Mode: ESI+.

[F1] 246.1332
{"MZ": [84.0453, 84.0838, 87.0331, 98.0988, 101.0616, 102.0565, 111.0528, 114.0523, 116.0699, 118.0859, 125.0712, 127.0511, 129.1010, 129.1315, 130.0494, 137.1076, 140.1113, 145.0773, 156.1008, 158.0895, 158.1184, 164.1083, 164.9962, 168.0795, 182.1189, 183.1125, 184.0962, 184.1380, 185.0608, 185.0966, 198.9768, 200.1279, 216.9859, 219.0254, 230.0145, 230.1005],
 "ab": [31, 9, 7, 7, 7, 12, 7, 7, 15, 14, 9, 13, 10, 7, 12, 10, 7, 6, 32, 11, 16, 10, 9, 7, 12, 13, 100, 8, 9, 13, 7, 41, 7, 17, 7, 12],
 "annotation": ["C4H6NO+ loss of C7H14O4", "", "", "", "", "C4H8NO2+ loss of C7H12O3", "", "", "C5H10NO2+ loss of C6H10O3", "C5H12NO2+ loss of C6H8O3", "", "", "", "", "C5H8NO3+ loss of C6H12O2", "", "", "", "C8H14NO2+ loss of C3H6O3", "", "C8H16NO2+ loss of C3H4O3", "C10H14NO+ loss of CH6O4", "", "", "C10H16NO2+ loss of CH2O2 + H2O", "", "C9H14NO3+ loss of C2H6O2", "", "", "", "", "C10H18NO3+ loss of CH2O2", "", "", "", "C10H16NO5+ loss of CH4"]}
Annotation: Ion C11H20NO5+, likely [M+H]+ of C11H19NO5; structure open. Confidence 0.79. RT 24 s.

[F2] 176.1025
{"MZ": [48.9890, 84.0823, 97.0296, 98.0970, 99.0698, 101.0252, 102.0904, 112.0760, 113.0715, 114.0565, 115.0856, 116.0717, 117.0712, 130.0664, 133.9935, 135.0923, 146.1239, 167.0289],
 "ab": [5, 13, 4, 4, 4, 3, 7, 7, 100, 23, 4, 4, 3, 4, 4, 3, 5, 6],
 "annotation": ["", "C5H10N+ loss of CH4N2O3", "C5H5O2+ loss of CH9N3O", "", "", "", "C5H12NO+ loss of CH2N2O2", "", "C5H9N2O+ loss of CH5NO2", "C5H8NO2+ loss of CH6N2O", "C5H11N2O+ loss of CH3NO2", "C5H10NO2+ loss of CH4N2O", "", "", "", "", "", ""]}
Annotation: [M+H]+ of C6H13N3O3; probably Citrulline, NC(=O)NCCCC(N)C(=O)O or a near isomer. Likely class: Carboxylic acids and derivatives. Confidence 0.72. RT 17 s.
Structure candidates for C6H13N3O3 [M+H]+, most likely first: Citrulline, NC(=O)NCCCC(N)C(=O)O (46%) | none of these (54%)

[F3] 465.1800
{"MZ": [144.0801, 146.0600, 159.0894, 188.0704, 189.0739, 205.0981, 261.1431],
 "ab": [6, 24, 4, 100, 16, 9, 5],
 "annotation": ["C10H10N+", "C9H8NO+", "", "C11H10NO2+", "", "", ""]}
Annotation: Best ion formula, uncertain: C21H29N4O6S+. Confidence 0.61. RT 53 s.
Structure candidates for C21H28N4O6S [M+H]+, most likely first: CSCCC(NC(=O)C(N)CCC(=O)O)C(=O)NC(Cc1c[nH]c2ccccc12)C(=O)O (15%) | CSCCC(N)C(=O)NC(CCC(=O)O)C(=O)NC(Cc1c[nH]c2ccccc12)C(=O)O (10%) | none of these (75%)

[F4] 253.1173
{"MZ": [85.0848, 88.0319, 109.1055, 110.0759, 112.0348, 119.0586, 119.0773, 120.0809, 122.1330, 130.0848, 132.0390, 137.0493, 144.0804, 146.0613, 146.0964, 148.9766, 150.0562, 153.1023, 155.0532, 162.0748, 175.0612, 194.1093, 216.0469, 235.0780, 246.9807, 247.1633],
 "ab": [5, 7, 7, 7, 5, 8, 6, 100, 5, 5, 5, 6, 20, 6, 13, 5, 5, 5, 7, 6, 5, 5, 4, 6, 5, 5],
 "annotation": ["", "", "", "", "", "C7H7N2+ loss of C5H10O4", "", "C8H10N+ loss of C4H7NO4", "", "C6H12NO2+ loss of C6H5NO2", "", "", "C10H10N+ loss of C2H7NO4", "C9H8NO+ loss of C3H9NO3", "C10H12N+ loss of C2H5NO4", "", "C8H8NO2+ loss of C4H9NO2", "C8H13N2O+ loss of C4H4O3", "", "C6H12NO4+ loss of C6H5N", "", "", "", "", "", ""]}
Annotation: Best ion formula, uncertain: C12H17N2O4+. Confidence 0.54. RT 44 s.

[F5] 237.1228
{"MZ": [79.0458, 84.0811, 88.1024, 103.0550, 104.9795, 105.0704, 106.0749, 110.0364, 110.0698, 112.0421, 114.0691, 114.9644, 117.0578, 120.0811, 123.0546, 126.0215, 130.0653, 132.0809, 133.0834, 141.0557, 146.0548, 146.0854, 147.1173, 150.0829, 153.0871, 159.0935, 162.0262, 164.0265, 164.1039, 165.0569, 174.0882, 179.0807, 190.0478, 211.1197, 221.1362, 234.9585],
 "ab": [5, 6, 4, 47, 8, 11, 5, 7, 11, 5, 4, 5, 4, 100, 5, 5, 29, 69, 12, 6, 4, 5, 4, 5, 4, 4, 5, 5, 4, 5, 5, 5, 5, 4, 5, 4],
 "annotation": ["", "C5H10N+ loss of C7H7NO3", "", "C8H7+ loss of C4H10N2O3", "", "C8H9+ loss of C4H8N2O3", "", "", "", "", "", "", "", "C8H10N+ loss of C4H7NO3", "C6H7N2O+ loss of C6H10O2", "", "C9H8N+ loss of C3H9NO3", "C9H10N+ loss of C3H7NO3", "", "C7H9O3+ loss of C5H8N2", "", "", "", "", "", "", "", "", "", "", "", "C9H11N2O2+ loss of C3H6O", "", "", "", ""]}
Annotation: Ion C12H17N2O3+, likely [M+H]+ of C12H16N2O3; structure open. Confidence 0.88. RT 36 s.
Structure candidates for C12H16N2O3 [M+H]+, most likely first: 2-[(3-amino-3-oxopropyl)amino]-3-phenylpropanoic acid, NC(=O)CCNC(Cc1ccccc1)C(=O)O (8%) | beta-Ala-Phe, NCCC(=O)NC(Cc1ccccc1)C(=O)O (4%) | none of these (88%)

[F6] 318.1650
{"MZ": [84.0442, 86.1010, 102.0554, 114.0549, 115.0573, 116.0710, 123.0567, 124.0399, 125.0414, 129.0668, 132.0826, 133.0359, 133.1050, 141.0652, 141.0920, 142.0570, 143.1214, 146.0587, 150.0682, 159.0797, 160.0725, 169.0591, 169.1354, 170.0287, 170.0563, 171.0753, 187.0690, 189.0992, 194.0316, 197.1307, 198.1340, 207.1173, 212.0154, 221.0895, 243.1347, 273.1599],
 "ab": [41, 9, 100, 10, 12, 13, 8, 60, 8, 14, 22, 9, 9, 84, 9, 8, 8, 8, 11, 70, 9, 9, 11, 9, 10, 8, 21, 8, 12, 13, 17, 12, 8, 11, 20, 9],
 "annotation": ["C4H6NO+", "", "C4H8NO2+", "C5H8NO2+", "", "C5H10NO2+", "C6H7N2O+ loss of C7H17NO5", "C6H6NO2+ loss of C7H18N2O4", "", "C5H9N2O2+ loss of C8H15NO4", "", "", "", "C6H9N2O2+ loss of C7H15NO4", "C8H13O2+ loss of C5H11N3O4", "", "", "C9H8NO+ loss of C4H16N2O5", "", "C11H11O+ loss of C2H13N3O5", "C5H10N3O3+ loss of C8H14O3", "C7H9N2O3+ loss of C6H15NO3", "", "", "C6H8N3O3+ loss of C7H16O3", "C7H11N2O3+ loss of C6H13NO3", "C7H11N2O4+ loss of C6H13NO2", "", "", "", "", "", "", "", "C11H19N2O4+ loss of C2H5NO2", ""]}
Annotation: Best ion formula, uncertain: C13H24N3O6+. This scan alone may not settle the call. Confidence 0.87. RT 39 s.
Structure candidates for C13H23N3O6 [M+H]+, most likely first: CC(C)CC(NC(=O)CNC(=O)CCC(N)C(=O)O)C(=O)O (in silico) (9%) | Glu-Gly-Leu, CC(C)CC(NC(=O)CNC(=O)C(N)CCC(=O)O)C(=O)O (8%) | Glu-Gly-Ile, CCC(C)C(NC(=O)CNC(=O)C(N)CCC(=O)O)C(=O)O (4%) | none of these (79%)

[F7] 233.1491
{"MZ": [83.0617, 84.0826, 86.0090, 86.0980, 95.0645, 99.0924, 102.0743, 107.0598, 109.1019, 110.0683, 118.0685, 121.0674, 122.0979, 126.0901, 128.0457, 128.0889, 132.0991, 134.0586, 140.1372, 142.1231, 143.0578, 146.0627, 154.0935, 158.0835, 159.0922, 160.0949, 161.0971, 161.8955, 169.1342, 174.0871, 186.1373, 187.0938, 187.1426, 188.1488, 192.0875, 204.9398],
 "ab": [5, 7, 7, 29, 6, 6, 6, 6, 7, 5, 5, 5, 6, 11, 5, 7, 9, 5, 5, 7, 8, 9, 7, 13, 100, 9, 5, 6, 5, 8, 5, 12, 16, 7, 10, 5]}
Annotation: Best ion formula, uncertain: C10H21N2O4+. RT 33 s.

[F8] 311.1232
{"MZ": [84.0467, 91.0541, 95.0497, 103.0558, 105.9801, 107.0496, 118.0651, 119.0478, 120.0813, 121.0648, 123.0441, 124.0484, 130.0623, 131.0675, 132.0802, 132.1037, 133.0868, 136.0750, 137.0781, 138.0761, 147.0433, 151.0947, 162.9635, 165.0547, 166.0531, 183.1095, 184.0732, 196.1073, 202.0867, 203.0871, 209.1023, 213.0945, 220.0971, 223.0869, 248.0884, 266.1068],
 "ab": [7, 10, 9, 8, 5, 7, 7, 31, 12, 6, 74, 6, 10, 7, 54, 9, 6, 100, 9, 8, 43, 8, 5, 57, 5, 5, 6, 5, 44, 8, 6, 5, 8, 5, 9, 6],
 "annotation": ["", "C7H7+ benzyl/tropylium", "C6H7O+ from *c1ccc(O)cc1", "C8H7+", "", "C7H7O+ hydroxybenzyl", "C8H8N+ loss of C6H11NO6", "C8H7O+ loss of C6H12N2O5", "C8H10N+ phenylalanine immonium", "C8H9O+ loss of C6H10N2O5", "C7H7O2+ loss of C7H12N2O4", "", "", "", "C9H10N+ loss of C5H9NO6", "", "C6H13O3+ loss of C8H6N2O3", "C8H10NO+ tyrosine immonium", "", "C4H12NO4+ loss of C10H7NO2", "C9H7O2+ loss of C5H12N2O4", "C6H15O4+ loss of C8H4N2O2", "", "C9H9O3+ from *C(Cc1ccc(O)cc1)C(=O)O", "", "", "", "", "C12H12NO2+ loss of C2H7NO4", "", "", "", "C12H14NO3+ loss of C2H5NO3", "", "C13H14NO4+ loss of CH5NO2", ""]}
Annotation: Likely Glutamyltyrosine, NC(CCC(=O)NC(Cc1ccc(O)cc1)C(=O)O)C(=O)O (C14H18N2O6, [M+H]+). Likely class: Carboxylic acids and derivatives. Confidence 0.86. RT 33 s.
Structure candidates for C14H18N2O6 [M+H]+, most likely first: Glutamyltyrosine, NC(CCC(=O)NC(Cc1ccc(O)cc1)C(=O)O)C(=O)O (86%) | none of these (14%)

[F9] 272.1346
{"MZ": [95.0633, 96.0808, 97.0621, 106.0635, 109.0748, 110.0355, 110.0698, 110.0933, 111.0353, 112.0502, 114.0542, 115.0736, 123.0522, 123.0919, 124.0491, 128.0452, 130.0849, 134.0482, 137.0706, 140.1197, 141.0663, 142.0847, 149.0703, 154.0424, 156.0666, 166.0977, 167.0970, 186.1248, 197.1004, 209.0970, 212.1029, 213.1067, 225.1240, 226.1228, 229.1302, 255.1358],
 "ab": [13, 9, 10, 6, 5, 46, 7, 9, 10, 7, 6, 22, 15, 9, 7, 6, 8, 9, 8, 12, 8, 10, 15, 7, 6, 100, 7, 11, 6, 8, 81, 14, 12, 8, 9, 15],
 "annotation": ["", "C6H10N+ loss of C4H8N4O4", "", "C7H8N+ loss of C3H10N4O4", "C6H9N2+ loss of C4H9N3O4", "C4H4N3O+ loss of C6H14N2O3", "C5H8N3+ loss of C5H10N2O4", "", "", "C4H6N3O+ loss of C6H12N2O3", "C5H8NO2+ loss of C5H10N4O2", "", "", "C7H11N2+ loss of C3H7N3O4", "C5H6N3O+ loss of C5H12N2O3", "C4H6N3O2+ loss of C6H12N2O2", "C6H12NO2+ loss of C4H6N4O2", "", "C7H9N2O+ loss of C3H9N3O3", "", "C6H9N2O2+ loss of C4H9N3O2", "", "C8H9N2O+ loss of C2H9N3O3", "", "C7H10NO3+ loss of C3H8N4O", "C8H12N3O+ loss of C2H6N2O3", "", "C8H16N3O2+ loss of C2H2N2O2", "", "", "C9H14N3O3+ loss of CH4N2O", "", "", "", "C9H17N4O3+ loss of HNCO", ""]}
Annotation: Best ion formula, uncertain: C10H18N5O4+. Confidence 0.69. RT 25 s.

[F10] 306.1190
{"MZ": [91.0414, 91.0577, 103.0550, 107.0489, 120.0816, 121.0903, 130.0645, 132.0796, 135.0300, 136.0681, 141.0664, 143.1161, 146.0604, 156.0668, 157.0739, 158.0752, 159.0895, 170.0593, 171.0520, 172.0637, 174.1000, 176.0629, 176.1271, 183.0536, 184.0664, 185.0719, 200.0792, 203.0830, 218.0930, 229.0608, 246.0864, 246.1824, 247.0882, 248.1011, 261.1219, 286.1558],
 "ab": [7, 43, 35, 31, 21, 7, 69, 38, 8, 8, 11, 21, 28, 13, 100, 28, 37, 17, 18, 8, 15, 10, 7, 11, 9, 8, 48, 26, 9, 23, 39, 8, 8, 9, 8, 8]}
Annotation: Formula: undetermined. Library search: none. RT 38 s.

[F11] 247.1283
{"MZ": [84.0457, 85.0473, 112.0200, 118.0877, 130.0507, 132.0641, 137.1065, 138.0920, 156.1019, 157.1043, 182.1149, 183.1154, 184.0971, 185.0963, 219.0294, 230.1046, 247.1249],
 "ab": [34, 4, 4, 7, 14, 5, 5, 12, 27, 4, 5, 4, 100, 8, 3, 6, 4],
 "annotation": ["C4H6NO+ loss of C6H13NO4", "", "", "C5H12NO2+ loss of C5H7NO3", "C5H8NO3+ loss of C5H11NO2", "C5H10NO3+ loss of C5H9NO2", "C8H13N2+ loss of C2H6O5", "C8H12NO+ loss of C2H7NO4", "C8H14NO2+ loss of C2H5NO3", "", "", "", "C9H14NO3+ loss of CH5NO2", "", "", "C10H16NO5+ loss of NH3", ""]}
Annotation: [M+H]+ of C10H18N2O5; best candidate, uncertain: gamma-glutamylvaline, CC(C)C(NC(=O)CCC(N)C(=O)O)C(=O)O. Likely class: Carboxylic acids and derivatives. Confidence 0.52. RT 25 s.
Structure candidates for C10H18N2O5 [M+H]+, most likely first: gamma-glutamylvaline, CC(C)C(NC(=O)CCC(N)C(=O)O)C(=O)O (52%) | 2-amino-5-[[(1S)-1-carboxybutyl]amino]-5-oxopentanoic acid, CCCC(NC(=O)CCC(N)C(=O)O)C(=O)O (4%) | H-glu-val-oh, CC(C)C(NC(=O)C(N)CCC(=O)O)C(=O)O (3%) | none of these (41%)

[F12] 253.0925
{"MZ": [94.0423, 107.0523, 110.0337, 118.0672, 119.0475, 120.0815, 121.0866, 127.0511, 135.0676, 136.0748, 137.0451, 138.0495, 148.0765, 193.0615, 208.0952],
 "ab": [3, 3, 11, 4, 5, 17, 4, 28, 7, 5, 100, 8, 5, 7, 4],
 "annotation": ["", "", "C4H4N3O+ loss of C6H9NO3", "", "", "C8H10N+ loss of C2H3N3O4", "", "C5H7N2O2+ loss of C5H6N2O2", "", "C8H10NO+ loss of C2H3N3O3", "C5H5N4O+ loss of C5H8O3", "", "C9H10NO+ loss of CH3N3O3", "C9H9N2O3+ loss of CH4N2O", ""]}
Annotation: Ion C10H13N4O4+, likely [M+H]+ of C10H12N4O4; structure open. This scan alone may not settle the call. Confidence 0.82. RT 24 s.
Structure candidates for C10H12N4O4 [M+H]+, most likely first: Deoxyinosine, O=c1[nH]cnc2c1ncn2C1CC(O)C(CO)O1 (25%) | O=c1[nH]cnc2c1ncn2C1OC(CO)CC1O (11%) | O=c1[nH]cnc2c1ncn2C1COC(CO)C1O (6%) | O=c1[nH]cnc2c1cnn2C1OC(CO)CC1O (3%) | none of these (55%)

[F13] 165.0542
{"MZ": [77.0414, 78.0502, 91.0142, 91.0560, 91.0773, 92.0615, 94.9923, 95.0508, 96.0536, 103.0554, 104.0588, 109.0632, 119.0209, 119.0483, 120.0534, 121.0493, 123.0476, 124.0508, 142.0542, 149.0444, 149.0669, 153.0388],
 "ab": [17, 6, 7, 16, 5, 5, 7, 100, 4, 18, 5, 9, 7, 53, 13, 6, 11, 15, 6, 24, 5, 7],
 "annotation": ["", "", "", "C7H7+ loss of C2H2O3", "", "", "", "C6H7O+ loss of C3H2O2", "", "C8H7+ loss of CH2O3", "", "C7H9O+ loss of C2O2", "", "C8H7O+ loss of CH2O2", "", "", "", "", "", "", "", ""]}
Annotation: The ion is C9H9O3+. This scan alone may not settle the call. Confidence 0.98. RT 21 s.

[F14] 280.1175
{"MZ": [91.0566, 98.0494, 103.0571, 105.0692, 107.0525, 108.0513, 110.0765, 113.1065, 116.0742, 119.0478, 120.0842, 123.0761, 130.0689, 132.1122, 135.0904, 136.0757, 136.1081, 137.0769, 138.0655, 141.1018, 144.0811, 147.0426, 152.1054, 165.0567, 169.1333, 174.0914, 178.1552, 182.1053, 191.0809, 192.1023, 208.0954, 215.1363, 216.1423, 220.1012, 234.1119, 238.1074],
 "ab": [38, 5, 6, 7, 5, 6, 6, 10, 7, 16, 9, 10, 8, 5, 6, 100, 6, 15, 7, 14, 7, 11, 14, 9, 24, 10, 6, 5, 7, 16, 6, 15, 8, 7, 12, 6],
 "annotation": ["", "", "", "C8H9+ loss of C6H9NO5", "", "", "", "", "", "C8H7O+ loss of C6H11NO4", "", "", "", "", "", "C8H10NO+ loss of C6H8O4", "", "", "", "", "C10H10N+ loss of C4H8O5", "C9H7O2+ loss of C5H11NO3", "C9H14NO+ loss of C5H4O4", "", "", "C11H12NO+ loss of C3H6O4", "", "", "", "C11H14NO2+ loss of C3H4O3", "C11H14NO3+ loss of C3H4O2", "", "", "", "C13H16NO3+ loss of CH2O2", "C12H16NO4+ loss of C2H2O"]}
Annotation: Ion C14H18NO5+, likely [M+H]+ of C14H17NO5; structure open. Likely class: Carboxylic acids and derivatives. Confidence 0.80. RT 35 s.

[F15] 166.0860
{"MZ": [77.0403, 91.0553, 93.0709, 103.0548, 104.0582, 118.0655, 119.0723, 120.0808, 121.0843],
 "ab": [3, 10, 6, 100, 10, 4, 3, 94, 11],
 "annotation": ["", "C7H7+ loss of C2H5NO2", "C7H9+ loss of C2H3NO2", "C8H7+ loss of CH5NO2", "", "", "", "C8H10N+ loss of CH2O2", ""]}
Annotation: [M+H]+ of C9H11NO2; best candidate, uncertain: Phenylalanine, NC(Cc1ccccc1)C(=O)O. Confidence 0.67. RT 26 s.
Structure candidates for C9H11NO2 [M+H]+, most likely first: Phenylalanine, NC(Cc1ccccc1)C(=O)O (67%) | none of these (33%)

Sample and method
Sample origin: Mus musculus
MS platform: impact
Study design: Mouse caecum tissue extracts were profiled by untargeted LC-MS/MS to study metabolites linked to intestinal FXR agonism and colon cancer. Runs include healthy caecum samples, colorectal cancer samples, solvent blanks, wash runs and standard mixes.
Material: caecum tissue
Health: healthy
Method: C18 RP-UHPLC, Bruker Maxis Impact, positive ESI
Extract: methanol-water (1:1)
Study: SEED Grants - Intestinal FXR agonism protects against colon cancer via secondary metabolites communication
